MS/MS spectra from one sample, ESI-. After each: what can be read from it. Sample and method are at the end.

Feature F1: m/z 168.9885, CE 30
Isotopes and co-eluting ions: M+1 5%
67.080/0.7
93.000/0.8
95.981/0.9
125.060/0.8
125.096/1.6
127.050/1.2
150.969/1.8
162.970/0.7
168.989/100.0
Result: Reads as inorganic or metal-containing ion. A better scan would help confirm this. Estimated probability 0.78. Elutes at 249 s.

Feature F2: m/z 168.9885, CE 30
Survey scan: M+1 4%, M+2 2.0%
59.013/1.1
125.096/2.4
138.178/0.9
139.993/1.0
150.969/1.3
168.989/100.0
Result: Reads as inorganic or metal-containing ion. A better scan would help confirm this. Estimated probability 0.78. Elutes at 255 s.

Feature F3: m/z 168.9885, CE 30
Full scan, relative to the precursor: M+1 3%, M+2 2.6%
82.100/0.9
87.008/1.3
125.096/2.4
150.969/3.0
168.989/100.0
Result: Reads as inorganic or metal-containing ion. A better scan would help confirm this. Estimated probability 0.78. Elutes at 264 s.

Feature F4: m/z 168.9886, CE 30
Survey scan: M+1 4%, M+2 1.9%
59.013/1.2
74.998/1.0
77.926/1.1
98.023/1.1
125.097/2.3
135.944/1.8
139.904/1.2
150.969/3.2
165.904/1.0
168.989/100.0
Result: Reads as inorganic or metal-containing ion. A better scan would help confirm this. Estimated probability 0.78. Elutes at 271 s.

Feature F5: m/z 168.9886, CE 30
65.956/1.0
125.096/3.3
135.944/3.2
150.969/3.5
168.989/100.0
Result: Reads as inorganic or metal-containing ion. Estimated probability 0.65. Elutes at 278 s.

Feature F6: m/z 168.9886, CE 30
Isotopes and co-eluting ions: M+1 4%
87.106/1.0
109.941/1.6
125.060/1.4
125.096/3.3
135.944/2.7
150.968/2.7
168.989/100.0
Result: Reads as inorganic or metal-containing ion. Estimated probability 0.80. Elutes at 291 s.

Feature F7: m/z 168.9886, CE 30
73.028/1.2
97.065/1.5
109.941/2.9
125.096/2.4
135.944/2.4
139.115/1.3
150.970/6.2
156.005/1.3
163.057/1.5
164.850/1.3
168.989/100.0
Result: Reads as inorganic or metal-containing ion. A better scan would help confirm this. Estimated probability 0.78. Elutes at 298 s.

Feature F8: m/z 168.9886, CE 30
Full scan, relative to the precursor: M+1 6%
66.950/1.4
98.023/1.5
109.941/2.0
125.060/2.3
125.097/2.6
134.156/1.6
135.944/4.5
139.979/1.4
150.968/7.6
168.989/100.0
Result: Reads as inorganic or metal-containing ion. Estimated probability 0.80. Elutes at 304 s.

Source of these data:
Organism: Homo sapiens
MS platform: Thermo Q Exactive Plus Orbitrap
Method: HILIC amide, negative mode, 1,2-13C-glucose labelling
Time: start of labelling
Genotype: doxycycline-inducible NRF2 knockdown (shNRF2)
Material: cell culture medium
Strain: A549
Sample: treatment: Cell Count
Data set: NRF2 supports non-small cell lung cancer growth independently of CBP/p300-enhanced glutathione synthesis: Using 1,2-13C-glucose to measure PPP Flux in A549 cells (Part 3 of 3)
Accession: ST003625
